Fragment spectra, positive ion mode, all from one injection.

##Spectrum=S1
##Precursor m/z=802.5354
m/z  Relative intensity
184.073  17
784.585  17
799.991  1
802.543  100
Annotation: Best ion formula, uncertain: C46H77NO8P+. RT 309 s.

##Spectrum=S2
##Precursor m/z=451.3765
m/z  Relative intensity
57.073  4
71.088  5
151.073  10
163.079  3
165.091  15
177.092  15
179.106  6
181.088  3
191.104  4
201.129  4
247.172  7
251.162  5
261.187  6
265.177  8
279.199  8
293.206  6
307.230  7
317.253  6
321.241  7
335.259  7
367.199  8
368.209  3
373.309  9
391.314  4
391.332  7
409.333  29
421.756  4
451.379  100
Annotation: Mass differences fit C3H6 to 409.333. Ranked ion formulas (unconfirmed): C28H51O4+ 0.61. Top candidate: [M+H]+ of C28H50O4. If C28H51O4+: fragment formulas: 409.333 C25H45O4+, 373.309 C25H41O2+, 335.259 C21H35O3+, 321.241 C20H33O3+, 307.230 C19H31O3+, 251.162 C15H23O3+, 201.129 C14H17O+, 181.088 C10H13O3+, 179.106 C11H15O2+, 177.092 C11H13O2+, 165.091 C10H13O2+. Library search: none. RT 335 s.

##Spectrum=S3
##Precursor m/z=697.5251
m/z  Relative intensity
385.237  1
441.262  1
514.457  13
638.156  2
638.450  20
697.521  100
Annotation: Probably SM 32:1;O2, C37H75N2O6P, as [M+Na]+. (p = 0.87). RT 311 s.
Fragment ions: 697.521 = precursor | 638.450 = C34H66NNaO6P+ (loss of C3H9N)

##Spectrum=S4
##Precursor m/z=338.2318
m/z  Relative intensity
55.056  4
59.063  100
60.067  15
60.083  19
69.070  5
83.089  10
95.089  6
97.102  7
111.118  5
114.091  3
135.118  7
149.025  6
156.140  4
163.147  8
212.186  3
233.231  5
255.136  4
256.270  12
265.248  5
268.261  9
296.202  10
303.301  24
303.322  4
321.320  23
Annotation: Low-mass fragments fit 135.118 C10H15+, 111.118 C8H15+, 97.102 C7H13+, 69.070 C5H9+. No confident formula. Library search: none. RT 325 s.

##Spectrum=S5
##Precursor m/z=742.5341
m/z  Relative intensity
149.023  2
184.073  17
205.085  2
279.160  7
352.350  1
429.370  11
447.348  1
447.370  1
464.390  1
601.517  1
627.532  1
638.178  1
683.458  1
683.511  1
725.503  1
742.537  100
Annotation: Best ion formula, uncertain: C41H77NO8P+. (p = 0.74). RT 331 s.
Fragment ions: 742.537 = precursor | 601.517 = C39H69O4+ | 464.390 = C25H55NO4P+ | 447.348 = C28H47O4+ | 429.370 = C29H49O2+ | 279.160 = C16H23O4+ | 205.085 = C12H13O3+ | 184.073 = C5H15NO4P+ | 149.023 = C8H5O3+

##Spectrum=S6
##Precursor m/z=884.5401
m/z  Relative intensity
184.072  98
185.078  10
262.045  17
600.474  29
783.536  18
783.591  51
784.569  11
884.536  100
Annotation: Best ion formula, uncertain: C50H79NO10P+. (p = 0.59). RT 364 s.

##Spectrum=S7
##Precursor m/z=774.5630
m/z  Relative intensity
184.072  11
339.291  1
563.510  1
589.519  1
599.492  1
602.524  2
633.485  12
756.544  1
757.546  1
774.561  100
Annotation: A weak lead: PC 34:2;O, C42H80NO9P, [M+H]+. (p = 0.59). RT 338 s.
Fragment ions: 774.561 = precursor | 633.485 = C35H70O7P+ | 602.524 = C35H73NO4P+ | 589.519 = C38H69O4+ | 339.291 = C21H39O3+

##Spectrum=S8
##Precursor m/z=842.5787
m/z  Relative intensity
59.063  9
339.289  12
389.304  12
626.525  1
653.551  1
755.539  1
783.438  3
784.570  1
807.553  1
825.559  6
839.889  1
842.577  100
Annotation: Best ion formula, uncertain: C50H76N5O6+. Another ion of the same compound would help confirm this. (p = 0.83). RT 336 s.
Fragment ions: 842.577 = precursor | 825.559 = C50H73N4O6+ (loss of NH3) | 784.570 = C48H74N5O4+ (loss of C2H2O2) | 755.539 = C48H71N2O5+ (loss of C2H5N3O) | 339.289 = C21H39O3+

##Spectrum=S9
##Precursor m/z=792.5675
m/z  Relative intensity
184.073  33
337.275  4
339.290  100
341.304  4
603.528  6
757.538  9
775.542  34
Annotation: Best ion formula, uncertain: C42H83NO10P+. This scan alone may not settle the call. (p = 0.71). RT 340 s.
Fragment ions: 757.538 = C42H78O9P+ (loss of H2O + NH3) | 339.290 = C21H39O3+ | 184.073 = C5H15NO4P+

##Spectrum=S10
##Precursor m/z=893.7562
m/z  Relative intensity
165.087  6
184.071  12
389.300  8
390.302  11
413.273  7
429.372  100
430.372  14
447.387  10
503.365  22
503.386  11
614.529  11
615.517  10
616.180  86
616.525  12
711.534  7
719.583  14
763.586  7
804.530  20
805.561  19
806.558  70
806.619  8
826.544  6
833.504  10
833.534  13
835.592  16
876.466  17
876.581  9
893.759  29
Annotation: Best ion formula, uncertain: C58H101O6+. Another ion of the same compound would help confirm this. RT 331 s.

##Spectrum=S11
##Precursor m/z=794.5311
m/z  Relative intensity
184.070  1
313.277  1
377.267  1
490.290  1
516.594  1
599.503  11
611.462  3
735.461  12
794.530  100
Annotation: Probably PC 34:3;O, C42H78NO9P, as [M+Na]+. (p = 0.74). RT 321 s.
Fragment ions: 794.530 = precursor | 735.461 = C39H69NaO9P+ (loss of C3H9N)

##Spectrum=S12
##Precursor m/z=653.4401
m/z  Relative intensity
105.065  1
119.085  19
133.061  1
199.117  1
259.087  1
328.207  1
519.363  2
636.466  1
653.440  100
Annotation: Best ion formula, uncertain: C40H61O7+. Another ion of the same compound would help confirm this. (p = 0.83). RT 325 s.
Fragment ions: 653.440 = precursor | 519.363 = C38H47O+ | 119.085 = C9H11+

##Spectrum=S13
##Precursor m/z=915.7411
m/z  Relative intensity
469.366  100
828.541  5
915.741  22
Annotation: C58H100NaO6+; most likely C29H50O3 as [2M+Na]+. No structure assigned. Class: Prenol lipids. Another ion of the same compound would help confirm this. (p = 0.83). RT 331 s.

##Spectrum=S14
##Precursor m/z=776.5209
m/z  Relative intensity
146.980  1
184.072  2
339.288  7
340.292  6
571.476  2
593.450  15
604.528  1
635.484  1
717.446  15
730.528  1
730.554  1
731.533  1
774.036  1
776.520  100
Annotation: Probably PC 36:7, C44H74NO8P, as [M+H]+. (p = 0.81). RT 338 s.
Fragment ions: 776.520 = precursor | 717.446 = C41H66O8P+ (loss of C3H9N) | 339.288 = C21H39O3+ | 184.072 = C5H15NO4P+

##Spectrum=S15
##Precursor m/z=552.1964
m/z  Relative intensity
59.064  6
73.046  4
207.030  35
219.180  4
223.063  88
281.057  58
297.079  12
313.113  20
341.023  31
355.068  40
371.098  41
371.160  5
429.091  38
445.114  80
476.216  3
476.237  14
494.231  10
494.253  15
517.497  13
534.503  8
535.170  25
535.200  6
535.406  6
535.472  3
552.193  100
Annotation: Likely siloxane background ion. (p = 0.95). RT 315 s.

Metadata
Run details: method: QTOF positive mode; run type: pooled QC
Dataset: Metabolomics Workbench ST000683 - GNPS - Untargeted Lipidomics for hepatic lipid profile wild type versus knockout
